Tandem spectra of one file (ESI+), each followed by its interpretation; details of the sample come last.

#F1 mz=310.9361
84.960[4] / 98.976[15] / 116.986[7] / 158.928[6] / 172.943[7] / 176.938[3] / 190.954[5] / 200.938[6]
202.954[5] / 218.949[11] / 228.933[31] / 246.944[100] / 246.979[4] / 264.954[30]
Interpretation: Reads as inorganic or metal-containing ion. Observed at 0.9 min.

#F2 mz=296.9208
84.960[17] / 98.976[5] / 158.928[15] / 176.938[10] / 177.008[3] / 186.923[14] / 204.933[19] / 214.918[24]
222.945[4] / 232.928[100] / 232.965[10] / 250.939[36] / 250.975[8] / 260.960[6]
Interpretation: Reads as inorganic or metal-containing ion. Observed at 0.9 min.

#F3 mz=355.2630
81.071[12] [C6H9+] / 93.071[9] [C7H9+] / 121.101[7] [C9H13+] / 145.102[11] [C11H13+] / 147.117[11] [C11H15+] / 159.117[21] [C12H15+] / 161.133[13] [C12H17+] / 173.133[13] [C13H17+]
199.148[15] [C15H19+] / 213.165[13] [C16H21+] / 305.125[14] / 305.161[23] / 337.254[9] [C24H33O+] / 355.263[100] [C24H35O2+ (precursor)]
Interpretation: The ion is C24H35O2+. Likely class: Steroids and steroid derivatives. May be an in-source fragment. Observed at 6.8 min.

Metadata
Organism or sample type: Mus musculus
MS platform: Q Exactive
Preparation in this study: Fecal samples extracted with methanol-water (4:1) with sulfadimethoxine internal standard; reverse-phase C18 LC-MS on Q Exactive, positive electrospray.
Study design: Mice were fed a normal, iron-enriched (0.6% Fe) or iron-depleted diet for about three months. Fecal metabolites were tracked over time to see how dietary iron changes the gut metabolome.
Sample: treatment: iron-deficient diet; material: feces; extract: methanol-water (4:1); health: healthy; time: day 47; method: C18 reverse phase, positive ESI, Q Exactive
Data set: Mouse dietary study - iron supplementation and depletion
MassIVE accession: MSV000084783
